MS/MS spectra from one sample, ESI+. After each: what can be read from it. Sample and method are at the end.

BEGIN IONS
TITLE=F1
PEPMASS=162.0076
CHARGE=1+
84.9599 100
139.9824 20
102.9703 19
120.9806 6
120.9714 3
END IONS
Reads as inorganic or metal-containing ion. Eluted at 1.0 min.

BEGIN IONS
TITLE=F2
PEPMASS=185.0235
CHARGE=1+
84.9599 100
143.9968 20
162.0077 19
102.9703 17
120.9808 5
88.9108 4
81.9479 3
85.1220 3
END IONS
Likely calcium adduct ion: CaC5H9N2O3+. Eluted at 2.0 min.

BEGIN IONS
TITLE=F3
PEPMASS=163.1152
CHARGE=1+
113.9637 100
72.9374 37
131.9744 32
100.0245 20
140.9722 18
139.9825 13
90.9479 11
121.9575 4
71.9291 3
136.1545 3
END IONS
Best ion formula, uncertain: C8H19OS+. This scan alone may not settle the call. Much of the strong signal is not assigned to this ion. Eluted at 2.2 min.

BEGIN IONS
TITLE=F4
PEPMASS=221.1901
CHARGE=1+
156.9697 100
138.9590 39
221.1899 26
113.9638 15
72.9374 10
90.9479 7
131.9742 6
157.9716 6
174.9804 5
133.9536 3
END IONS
Reads as inorganic or metal-containing ion. Eluted at 2.2 min.

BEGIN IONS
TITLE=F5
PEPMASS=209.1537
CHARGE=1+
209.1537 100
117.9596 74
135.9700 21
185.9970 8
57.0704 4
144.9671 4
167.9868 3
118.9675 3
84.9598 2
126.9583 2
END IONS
Best ion formula, uncertain: C13H21O2+. This scan alone may not settle the call. Eluted at 2.4 min.

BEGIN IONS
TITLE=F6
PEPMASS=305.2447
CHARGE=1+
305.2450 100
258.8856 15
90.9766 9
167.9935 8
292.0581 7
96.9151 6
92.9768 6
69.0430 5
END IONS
Ion formula C18H34NaO2+; adduct and structure open. This ion alone may not settle the call. Eluted at 2.5 min.

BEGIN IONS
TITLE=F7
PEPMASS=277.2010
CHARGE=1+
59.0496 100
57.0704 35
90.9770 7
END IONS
Best ion formula, uncertain: C14H29O5+. Eluted at 2.5 min.
Peaks:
  57.0704 = C4H9+
  59.0496 = C3H7O+

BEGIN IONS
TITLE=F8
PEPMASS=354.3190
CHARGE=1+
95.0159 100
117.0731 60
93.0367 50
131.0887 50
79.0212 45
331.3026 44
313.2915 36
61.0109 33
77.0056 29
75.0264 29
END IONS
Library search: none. No confident formula. Eluted at 2.6 min.

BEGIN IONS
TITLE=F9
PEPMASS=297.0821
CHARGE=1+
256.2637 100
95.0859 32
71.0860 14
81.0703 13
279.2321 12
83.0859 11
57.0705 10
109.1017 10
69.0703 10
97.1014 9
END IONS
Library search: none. No confident formula. Eluted at 2.6 min.

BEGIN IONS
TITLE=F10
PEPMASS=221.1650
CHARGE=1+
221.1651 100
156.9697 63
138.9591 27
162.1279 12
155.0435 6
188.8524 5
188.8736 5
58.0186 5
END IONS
Reads as inorganic or metal-containing ion. This scan alone may not settle the call. Eluted at 2.8 min.

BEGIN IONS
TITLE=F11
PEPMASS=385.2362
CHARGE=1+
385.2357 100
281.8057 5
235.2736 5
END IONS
Ion formula C24H33O4+; adduct and structure open. This scan alone may not settle the call. Eluted at 2.8 min.

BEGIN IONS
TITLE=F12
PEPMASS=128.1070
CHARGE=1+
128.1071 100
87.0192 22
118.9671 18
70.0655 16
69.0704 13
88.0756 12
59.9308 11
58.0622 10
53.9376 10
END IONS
Ion formula C7H14NO+; adduct and structure open. Eluted at 3.9 min.

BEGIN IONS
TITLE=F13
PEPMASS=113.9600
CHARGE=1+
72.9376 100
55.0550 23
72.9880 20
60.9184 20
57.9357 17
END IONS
Reads as inorganic or metal-containing ion. Eluted at 4.1 min.

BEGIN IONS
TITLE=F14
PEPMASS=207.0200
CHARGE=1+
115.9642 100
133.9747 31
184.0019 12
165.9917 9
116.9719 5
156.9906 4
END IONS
Reads as inorganic or metal-containing ion. This scan alone may not settle the call. Eluted at 4.5 min.

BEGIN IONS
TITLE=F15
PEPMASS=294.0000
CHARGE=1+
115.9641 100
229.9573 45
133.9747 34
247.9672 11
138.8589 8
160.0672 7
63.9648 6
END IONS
Reads as inorganic or metal-containing ion. Eluted at 5.6 min.

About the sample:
Instrument: Q Exactive
Method: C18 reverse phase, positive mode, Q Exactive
Run type: blank
Study: CMI - SEED - Cecum Metabolomics
MassIVE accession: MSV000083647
